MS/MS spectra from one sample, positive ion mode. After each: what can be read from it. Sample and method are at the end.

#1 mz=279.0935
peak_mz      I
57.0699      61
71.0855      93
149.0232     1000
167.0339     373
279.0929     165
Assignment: Formula: undetermined. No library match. The spectrum may be mixed. Elutes at 1301 s. CE 21.

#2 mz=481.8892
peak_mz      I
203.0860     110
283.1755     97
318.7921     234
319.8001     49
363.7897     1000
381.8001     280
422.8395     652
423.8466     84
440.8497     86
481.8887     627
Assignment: Likely inorganic or metal-containing ion. Confidence 0.80. Elutes at 1302 s. CE 21.

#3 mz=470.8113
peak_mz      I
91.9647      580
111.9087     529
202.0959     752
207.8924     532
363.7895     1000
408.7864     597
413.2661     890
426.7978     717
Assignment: Likely inorganic or metal-containing ion. Confidence 0.65. Elutes at 1304 s. CE 21.

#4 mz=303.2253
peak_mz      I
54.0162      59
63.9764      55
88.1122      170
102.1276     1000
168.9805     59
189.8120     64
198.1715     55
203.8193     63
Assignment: Formula: undetermined. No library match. Elutes at 1306 s. CE 21.

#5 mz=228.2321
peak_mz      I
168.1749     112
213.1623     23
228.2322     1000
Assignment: The ion is C14H30NO+. A better scan would help confirm this. Confidence 0.90. Elutes at 1307 s. CE 21.
Assigned peaks: 168.1749 = C11H22N+ | 228.2322 = C14H30NO+ precursor

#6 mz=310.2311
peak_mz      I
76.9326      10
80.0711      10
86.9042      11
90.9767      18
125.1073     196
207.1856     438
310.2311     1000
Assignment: Tentative composition C17H32N3S+. Confidence 0.56. Elutes at 1307 s. CE 21.
Candidates for C17H31N3S [M+H]+, with the chance of each: 0.46 N,N'-dicyclohexylthiomorpholine-4-carboximidamide, C1CCC(N=C(NC2CCCCC2)N2CCSCC2)CC1 | 0.54 not listed
Assigned peaks: 125.1073 = C7H13N2+ | 207.1856 = C13H23N2+ | 310.2311 = C17H32N3S+ precursor

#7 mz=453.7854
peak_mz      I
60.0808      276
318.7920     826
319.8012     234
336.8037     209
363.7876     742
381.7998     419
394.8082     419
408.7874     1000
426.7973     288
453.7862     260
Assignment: Likely inorganic or metal-containing ion. Confidence 0.80. Elutes at 1308 s. CE 21.

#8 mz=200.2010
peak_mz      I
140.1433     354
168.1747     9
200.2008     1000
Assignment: C12H26NO+; most likely C12H25NO as [M+H]+. No structure assigned. Confidence 0.76. Elutes at 1309 s. CE 21.
Assigned peaks: 140.1433 = C9H18N+ | 200.2008 = C12H26NO+ precursor

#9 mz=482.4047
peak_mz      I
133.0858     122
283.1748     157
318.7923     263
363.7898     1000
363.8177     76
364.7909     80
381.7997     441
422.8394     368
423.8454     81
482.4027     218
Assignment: Tentative composition C25H56NO7+. This spectrum alone may not be enough to confirm it. Much of the strong signal is not assigned to this ion. The spectrum may be mixed. Elutes at 1310 s. CE 21.

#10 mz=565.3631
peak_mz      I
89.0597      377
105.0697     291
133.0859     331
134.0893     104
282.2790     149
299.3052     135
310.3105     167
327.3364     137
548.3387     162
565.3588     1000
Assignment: Tentative composition C24H54NO13+. The selected precursor is its M+1 isotope peak. Confidence 0.72. Elutes at 1312 s. CE 21.

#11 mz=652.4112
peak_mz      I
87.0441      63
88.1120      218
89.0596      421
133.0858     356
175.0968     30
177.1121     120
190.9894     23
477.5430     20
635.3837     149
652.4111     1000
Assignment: Tentative composition C28H62NO15+. Class: Organooxygen compounds. Confidence 0.90. Elutes at 1313 s. CE 21.
Assigned peaks: 87.0441 = C4H7O2+ | 89.0596 = C4H9O2+ | 133.0858 = C6H13O3+ | 175.0968 = C8H15O4+ | 177.1121 = C8H17O4+ | 635.3837 = C28H59O15+ | 652.4111 = C28H62NO15+ precursor

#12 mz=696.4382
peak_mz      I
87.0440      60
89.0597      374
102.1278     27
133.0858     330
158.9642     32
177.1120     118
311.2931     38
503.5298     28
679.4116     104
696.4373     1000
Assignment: [M+NH4]+ of C30H62O16, probably HO-PEG15-OH, OCCOCCOCCOCCOCCOCCOCCOCCOCCOCCOCCOCCOCCOCCOCCO. Class: Organooxygen compounds. Confidence 0.85. Elutes at 1314 s. CE 21.
Candidates for C30H62O16 [M+NH4]+, with the chance of each: 0.85 HO-PEG15-OH, OCCOCCOCCOCCOCCOCCOCCOCCOCCOCCOCCOCCOCCOCCOCCO | 0.15 not listed
Assigned peaks: 87.0440 = C4H7O2+ | 89.0597 = C4H9O2+ (*CCOCCO) | 133.0858 = C6H13O3+ (*CCOCCOCCO) | 177.1120 = C8H17O4+ (*CCOCCOCCOCCO) | 679.4116 = C30H63O16+ | 696.4373 = C30H66NO16+ precursor

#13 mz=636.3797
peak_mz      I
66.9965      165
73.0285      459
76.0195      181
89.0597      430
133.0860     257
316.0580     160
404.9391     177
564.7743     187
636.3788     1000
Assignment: [M+NH4]+ of C27H54O15; best candidate, uncertain: O=C(O)CCOCCOCCOCCOCCOCCOCCOCCOCCOCCOCCOCCOCCO. Confidence 0.65. Elutes at 1314 s. CE 21.
Candidates for C27H54O15 [M+NH4]+, with the chance of each: 0.65 O=C(O)CCOCCOCCOCCOCCOCCOCCOCCOCCOCCOCCOCCOCCO | 0.35 not listed
Assigned peaks: 73.0285 = C3H5O2+ | 89.0597 = C4H9O2+ | 133.0860 = C6H13O3+ | 636.3788 = C27H58NO15+ precursor

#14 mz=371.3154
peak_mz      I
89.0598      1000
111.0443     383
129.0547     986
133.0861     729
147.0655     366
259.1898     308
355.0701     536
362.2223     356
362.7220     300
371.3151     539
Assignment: Tentative composition C22H43O4+. Confidence 0.58. Elutes at 1314 s. CE 21.
Assigned peaks: 111.0443 = C6H7O2+ | 129.0547 = C6H9O3+ | 147.0655 = C6H11O4+ | 259.1898 = C14H27O4+ | 371.3151 = C22H43O4+ precursor

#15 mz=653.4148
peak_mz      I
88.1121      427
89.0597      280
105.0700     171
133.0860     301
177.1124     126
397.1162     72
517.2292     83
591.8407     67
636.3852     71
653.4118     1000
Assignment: The ion is C28H62NO15+. Class: Organooxygen compounds. The selected precursor is its M+1 isotope peak. Confidence 0.98. Elutes at 1315 s. CE 21.

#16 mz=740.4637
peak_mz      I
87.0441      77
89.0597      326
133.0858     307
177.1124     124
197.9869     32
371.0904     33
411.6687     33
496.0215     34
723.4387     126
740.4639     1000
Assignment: [M+NH4]+ of C32H66O17; best candidate, uncertain: HO-PEG16-OH, OCCOCCOCCOCCOCCOCCOCCOCCOCCOCCOCCOCCOCCOCCOCCOCCO. Class: Organooxygen compounds. Confidence 0.65. Elutes at 1315 s. CE 21.
Candidates for C32H66O17 [M+NH4]+, with the chance of each: 0.65 HO-PEG16-OH, OCCOCCOCCOCCOCCOCCOCCOCCOCCOCCOCCOCCOCCOCCOCCOCCO | 0.35 not listed
Assigned peaks: 87.0441 = C4H7O2+ | 89.0597 = C4H9O2+ | 133.0858 = C6H13O3+ | 177.1124 = C8H17O4+ | 723.4387 = C32H67O17+ | 740.4639 = C32H70NO17+ precursor

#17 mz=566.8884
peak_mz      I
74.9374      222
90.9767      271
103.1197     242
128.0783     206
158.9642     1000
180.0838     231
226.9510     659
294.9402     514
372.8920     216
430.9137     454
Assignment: Likely inorganic or metal-containing ion. Confidence 0.65. Elutes at 1316 s. CE 21.

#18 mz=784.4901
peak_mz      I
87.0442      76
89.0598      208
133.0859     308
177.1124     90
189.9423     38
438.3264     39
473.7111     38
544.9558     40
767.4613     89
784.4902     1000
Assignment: [M+NH4]+ of C34H70O18, probably HO-PEG17-OH, OCCOCCOCCOCCOCCOCCOCCOCCOCCOCCOCCOCCOCCOCCOCCOCCOCCO. Class: Organooxygen compounds. Confidence 0.83. Elutes at 1316 s. CE 21.
Candidates for C34H70O18 [M+NH4]+, with the chance of each: 0.83 HO-PEG17-OH, OCCOCCOCCOCCOCCOCCOCCOCCOCCOCCOCCOCCOCCOCCOCCOCCOCCO | 0.17 not listed
Assigned peaks: 87.0442 = C4H7O2+ | 89.0598 = C4H9O2+ (*CCOCCO) | 133.0859 = C6H13O3+ (*CCOCCOCCO) | 177.1124 = C8H17O4+ (*CCOCCOCCOCCO) | 767.4613 = C34H71O18+ | 784.4902 = C34H74NO18+ precursor

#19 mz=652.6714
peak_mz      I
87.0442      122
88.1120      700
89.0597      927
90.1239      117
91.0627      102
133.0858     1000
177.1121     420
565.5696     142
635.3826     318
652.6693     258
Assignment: Formula: undetermined. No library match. The spectrum may be mixed. Elutes at 1316 s. CE 21.

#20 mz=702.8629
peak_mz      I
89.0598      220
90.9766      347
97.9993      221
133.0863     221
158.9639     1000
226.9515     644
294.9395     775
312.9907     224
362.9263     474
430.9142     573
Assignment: Likely salt cluster ion: C10H10O20Na11+. Confidence 0.64. Elutes at 1317 s. CE 21.

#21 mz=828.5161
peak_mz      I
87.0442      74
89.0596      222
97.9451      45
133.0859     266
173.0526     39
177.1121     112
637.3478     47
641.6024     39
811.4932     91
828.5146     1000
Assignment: [M+NH4]+ of C36H74O19; best candidate, uncertain: OCCOCCOCCOCCOCCOCCOCCOCCOCCOCCOCCOCCOCCOCCOCCOCCOCCOCCO. Class: Organooxygen compounds. Confidence 0.66. Elutes at 1317 s. CE 21.
Candidates for C36H74O19 [M+NH4]+, with the chance of each: 0.66 OCCOCCOCCOCCOCCOCCOCCOCCOCCOCCOCCOCCOCCOCCOCCOCCOCCOCCO | 0.34 not listed
Assigned peaks: 87.0442 = C4H7O2+ | 89.0596 = C4H9O2+ | 133.0859 = C6H13O3+ | 177.1121 = C8H17O4+ | 828.5146 = C36H78NO19+ precursor

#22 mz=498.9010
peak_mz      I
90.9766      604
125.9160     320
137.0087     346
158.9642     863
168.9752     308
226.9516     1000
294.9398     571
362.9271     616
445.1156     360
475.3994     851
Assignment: Likely inorganic or metal-containing ion. Confidence 0.80. Elutes at 1318 s. CE 21.

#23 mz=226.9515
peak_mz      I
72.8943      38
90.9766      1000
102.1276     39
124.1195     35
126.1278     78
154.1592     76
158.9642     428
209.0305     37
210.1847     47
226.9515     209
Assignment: Likely salt cluster ion: C3HO4F3Na3+. Confidence 0.97. Elutes at 1318 s. CE 21.

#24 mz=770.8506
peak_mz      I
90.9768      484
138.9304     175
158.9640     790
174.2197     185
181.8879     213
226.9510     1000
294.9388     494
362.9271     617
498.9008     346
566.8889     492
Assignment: Likely salt cluster ion: C11H7O18F6Na10+. Confidence 0.79. Elutes at 1319 s. CE 21.

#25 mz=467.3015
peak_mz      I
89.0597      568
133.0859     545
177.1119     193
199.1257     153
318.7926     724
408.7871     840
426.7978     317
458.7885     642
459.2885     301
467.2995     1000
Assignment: Formula: undetermined. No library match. The spectrum may be mixed. Elutes at 1319 s. CE 21.

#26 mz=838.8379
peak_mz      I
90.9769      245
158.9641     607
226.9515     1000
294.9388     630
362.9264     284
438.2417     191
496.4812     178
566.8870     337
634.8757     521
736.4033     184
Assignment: Likely salt cluster ion: C12H8O20F6Na11+. A better scan would help confirm this. Confidence 0.75. Elutes at 1319 s. CE 21.

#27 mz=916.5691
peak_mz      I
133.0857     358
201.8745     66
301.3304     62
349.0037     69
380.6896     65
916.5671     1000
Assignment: [M+NH4]+ of C40H82O21, probably OCCOCCOCCOCCOCCOCCOCCOCCOCCOCCOCCOCCOCCOCCOCCOCCOCCOCCOCCOCCO. Confidence 0.70. Elutes at 1320 s. CE 21.
Candidates for C40H82O21 [M+NH4]+, with the chance of each: 0.70 OCCOCCOCCOCCOCCOCCOCCOCCOCCOCCOCCOCCOCCOCCOCCOCCOCCOCCOCCOCCO | 0.30 not listed
Assigned peaks: 133.0857 = C6H13O3+ (*CCOCCOCCO) | 349.0037 = C11H9O13+ | 916.5671 = C40H86NO21+ precursor

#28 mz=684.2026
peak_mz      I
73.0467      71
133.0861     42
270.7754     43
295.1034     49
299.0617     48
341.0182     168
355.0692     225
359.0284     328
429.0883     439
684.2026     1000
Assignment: Likely siloxane background ion. Confidence 0.95. Elutes at 1321 s. CE 21.

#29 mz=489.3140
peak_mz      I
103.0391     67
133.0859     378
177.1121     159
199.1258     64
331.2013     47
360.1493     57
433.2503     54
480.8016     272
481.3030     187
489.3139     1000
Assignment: Formula: undetermined. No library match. The spectrum may be mixed. Elutes at 1321 s. CE 21.

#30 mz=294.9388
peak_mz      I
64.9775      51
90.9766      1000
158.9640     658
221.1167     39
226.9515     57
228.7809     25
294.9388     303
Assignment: Likely inorganic or metal-containing ion. Confidence 0.80. Elutes at 1322 s. CE 21.

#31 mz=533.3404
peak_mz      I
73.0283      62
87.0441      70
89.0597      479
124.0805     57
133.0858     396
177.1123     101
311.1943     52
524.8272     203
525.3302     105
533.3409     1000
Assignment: Formula: undetermined. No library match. Elutes at 1322 s. CE 21.

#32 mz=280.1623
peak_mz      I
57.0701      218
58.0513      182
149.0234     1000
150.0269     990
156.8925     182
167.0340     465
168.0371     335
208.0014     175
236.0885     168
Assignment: The ion is C16H23O4+. The selected precursor is its M+1 isotope peak. Elutes at 1322 s. CE 21.

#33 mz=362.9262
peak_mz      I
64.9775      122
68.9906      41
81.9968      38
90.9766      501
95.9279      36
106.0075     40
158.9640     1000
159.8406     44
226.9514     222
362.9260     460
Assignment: Likely salt cluster ion: C5H5O10Na6+. Confidence 0.94. Elutes at 1323 s. CE 21.

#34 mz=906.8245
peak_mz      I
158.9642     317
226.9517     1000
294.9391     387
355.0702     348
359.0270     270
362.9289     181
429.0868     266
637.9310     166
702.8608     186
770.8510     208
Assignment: Likely salt cluster ion: C13H13O26Na14+. A better scan would help confirm this. Confidence 0.88. Elutes at 1323 s. CE 21.

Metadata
Organism: Homo sapiens; human cytomegalovirus
Mass spectrometer: Thermo Orbitrap Exploris 240
Study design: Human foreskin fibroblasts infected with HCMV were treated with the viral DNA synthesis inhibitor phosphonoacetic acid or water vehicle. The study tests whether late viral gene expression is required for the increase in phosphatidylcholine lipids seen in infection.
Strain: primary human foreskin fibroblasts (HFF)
Time: 72 hours post infection
Treatment: HCMV infection with vehicle (water)
Method: positive mode, reversed phase C18
Material: cultured primary fibroblast cells
Title: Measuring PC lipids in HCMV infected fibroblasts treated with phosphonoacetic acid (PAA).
